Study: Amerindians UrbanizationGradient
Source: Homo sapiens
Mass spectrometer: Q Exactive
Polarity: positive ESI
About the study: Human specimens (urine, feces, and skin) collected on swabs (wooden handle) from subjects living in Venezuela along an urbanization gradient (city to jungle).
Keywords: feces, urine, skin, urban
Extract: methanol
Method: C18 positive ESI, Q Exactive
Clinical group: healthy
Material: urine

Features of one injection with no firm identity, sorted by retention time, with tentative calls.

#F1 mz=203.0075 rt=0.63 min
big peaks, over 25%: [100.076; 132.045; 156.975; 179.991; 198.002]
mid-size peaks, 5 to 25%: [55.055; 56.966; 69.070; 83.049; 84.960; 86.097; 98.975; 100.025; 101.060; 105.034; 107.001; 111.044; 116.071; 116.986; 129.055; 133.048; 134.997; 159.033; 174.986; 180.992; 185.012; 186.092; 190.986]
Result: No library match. No formula scored well.

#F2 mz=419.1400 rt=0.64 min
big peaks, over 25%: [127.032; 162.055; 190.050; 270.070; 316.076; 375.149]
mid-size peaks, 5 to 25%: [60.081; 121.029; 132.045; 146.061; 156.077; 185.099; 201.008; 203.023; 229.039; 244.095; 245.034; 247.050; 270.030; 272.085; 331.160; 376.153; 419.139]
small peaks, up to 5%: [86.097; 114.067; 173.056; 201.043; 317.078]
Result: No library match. No formula scored well. Losses from the precursor: CO2 to 375.149. Fragments with one fitting formula: 60.081 C3H10N+.

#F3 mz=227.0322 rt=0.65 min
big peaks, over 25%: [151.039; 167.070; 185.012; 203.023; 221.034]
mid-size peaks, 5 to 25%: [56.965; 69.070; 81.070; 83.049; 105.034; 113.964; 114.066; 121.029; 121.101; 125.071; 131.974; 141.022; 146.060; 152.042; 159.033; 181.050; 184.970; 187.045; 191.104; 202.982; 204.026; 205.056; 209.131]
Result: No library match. No formula scored well. Fragments with one fitting formula: 83.049 C5H7O+, 69.070 C5H9+.

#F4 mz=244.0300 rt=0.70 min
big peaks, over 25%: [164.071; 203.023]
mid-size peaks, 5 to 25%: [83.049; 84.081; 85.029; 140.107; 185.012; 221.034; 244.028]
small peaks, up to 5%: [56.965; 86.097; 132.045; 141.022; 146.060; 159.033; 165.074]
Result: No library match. No formula scored well.

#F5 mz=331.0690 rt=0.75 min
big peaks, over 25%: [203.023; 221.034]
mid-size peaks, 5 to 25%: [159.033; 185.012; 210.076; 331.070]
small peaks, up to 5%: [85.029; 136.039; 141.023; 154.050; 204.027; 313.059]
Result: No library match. Ranked ion formulas (unconfirmed): C12H16N2O7P+, score 0.80; C13H16ClN2O6+, score 0.16. The first would be C12H15N2O7P as [M+H]+. Under C12H16N2O7P+: peaks explained: 221.034 C6H10N2O5P+, 210.076 C10H12NO4+, 203.023 C6H8N2O4P+, 185.012 C6H6N2O3P+, 136.039 C7H6NO2+. Losses from the precursor: C6H10O4 to 185.012.

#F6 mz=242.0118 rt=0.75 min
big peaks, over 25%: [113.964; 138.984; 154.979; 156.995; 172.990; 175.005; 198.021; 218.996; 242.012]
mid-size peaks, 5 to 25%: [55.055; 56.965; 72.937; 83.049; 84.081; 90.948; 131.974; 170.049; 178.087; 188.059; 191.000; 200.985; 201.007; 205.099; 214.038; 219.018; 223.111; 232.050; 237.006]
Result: Probably not a sample metabolite as such: iron adduct ion, FeC8H12NO4+. Confidence 0.91.

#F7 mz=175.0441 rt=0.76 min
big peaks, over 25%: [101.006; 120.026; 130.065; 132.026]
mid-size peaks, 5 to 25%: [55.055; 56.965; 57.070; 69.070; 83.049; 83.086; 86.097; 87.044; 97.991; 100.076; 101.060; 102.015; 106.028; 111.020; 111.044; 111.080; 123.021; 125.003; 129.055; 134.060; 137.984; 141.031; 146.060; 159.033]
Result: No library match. No formula scored well. Fragments with one fitting formula: 130.065 C9H8N+, 87.044 C4H7O2+, 83.086 C6H11+, 83.049 C5H7O+, 69.070 C5H9+, 57.070 C4H9+, 55.055 C4H7+.

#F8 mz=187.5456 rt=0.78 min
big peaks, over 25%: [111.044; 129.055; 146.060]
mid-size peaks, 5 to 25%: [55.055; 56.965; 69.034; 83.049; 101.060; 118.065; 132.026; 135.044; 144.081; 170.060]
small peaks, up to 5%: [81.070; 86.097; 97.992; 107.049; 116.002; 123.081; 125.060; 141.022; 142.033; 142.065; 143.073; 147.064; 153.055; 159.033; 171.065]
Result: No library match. No formula scored well.

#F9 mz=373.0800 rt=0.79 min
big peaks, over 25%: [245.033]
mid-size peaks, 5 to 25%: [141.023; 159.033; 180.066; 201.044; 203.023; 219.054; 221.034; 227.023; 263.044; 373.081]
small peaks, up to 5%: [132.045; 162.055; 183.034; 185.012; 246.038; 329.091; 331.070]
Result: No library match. Ranked ion formulas (unconfirmed): C13H17N4O7S+, score 0.11. Losses from the precursor: C6H10O4 to 227.023.

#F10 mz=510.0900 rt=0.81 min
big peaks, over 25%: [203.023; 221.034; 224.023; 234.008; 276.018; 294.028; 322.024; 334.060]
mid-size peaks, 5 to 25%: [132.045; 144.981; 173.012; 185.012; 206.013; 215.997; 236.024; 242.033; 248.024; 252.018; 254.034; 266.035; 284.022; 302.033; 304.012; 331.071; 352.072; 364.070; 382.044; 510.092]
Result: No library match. Ranked ion formulas (unconfirmed): C18H26NO12P2+, score 0.15. Losses from the precursor: C6H8O6 to 334.060.

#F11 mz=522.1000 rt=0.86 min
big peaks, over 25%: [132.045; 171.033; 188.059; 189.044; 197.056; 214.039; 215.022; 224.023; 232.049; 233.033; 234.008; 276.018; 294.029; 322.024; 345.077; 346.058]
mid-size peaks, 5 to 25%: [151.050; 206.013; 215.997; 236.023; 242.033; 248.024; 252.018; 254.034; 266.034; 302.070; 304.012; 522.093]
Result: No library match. No formula scored well.

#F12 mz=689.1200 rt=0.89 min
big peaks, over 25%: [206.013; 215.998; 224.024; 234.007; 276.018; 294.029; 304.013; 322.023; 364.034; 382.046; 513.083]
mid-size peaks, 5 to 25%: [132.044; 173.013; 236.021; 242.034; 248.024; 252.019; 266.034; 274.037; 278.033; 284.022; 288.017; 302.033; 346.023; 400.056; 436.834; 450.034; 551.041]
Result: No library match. No formula scored well.

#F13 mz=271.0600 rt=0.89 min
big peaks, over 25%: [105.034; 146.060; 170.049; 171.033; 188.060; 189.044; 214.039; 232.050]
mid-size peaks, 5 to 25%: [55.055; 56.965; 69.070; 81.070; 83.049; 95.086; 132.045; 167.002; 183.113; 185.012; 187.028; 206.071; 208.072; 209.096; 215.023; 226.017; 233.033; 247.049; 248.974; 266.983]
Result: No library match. No formula scored well. Fragments with one fitting formula: 83.049 C5H7O+, 81.070 C6H9+, 69.070 C5H9+, 55.055 C4H7+.

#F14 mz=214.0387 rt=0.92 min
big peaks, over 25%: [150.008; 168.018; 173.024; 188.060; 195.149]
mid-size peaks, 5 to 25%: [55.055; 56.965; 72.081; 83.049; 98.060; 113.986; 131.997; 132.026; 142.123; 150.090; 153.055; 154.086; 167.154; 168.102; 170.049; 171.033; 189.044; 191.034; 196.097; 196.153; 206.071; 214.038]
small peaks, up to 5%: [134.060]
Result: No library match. No formula scored well. Losses from the precursor: CO2 to 170.049. Fragments with one fitting formula: 83.049 C5H7O+, 72.081 C4H10N+, 55.055 C4H7+.

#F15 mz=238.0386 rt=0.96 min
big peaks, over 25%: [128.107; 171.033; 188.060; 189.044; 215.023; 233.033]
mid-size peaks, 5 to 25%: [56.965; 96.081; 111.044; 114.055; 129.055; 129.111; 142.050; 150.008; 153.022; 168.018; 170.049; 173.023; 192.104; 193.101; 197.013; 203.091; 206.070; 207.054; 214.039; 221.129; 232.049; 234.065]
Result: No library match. No formula scored well. Fragments with one fitting formula: 142.050 C6H8NO3+, 114.055 C5H8NO2+, 96.081 C6H10N+.
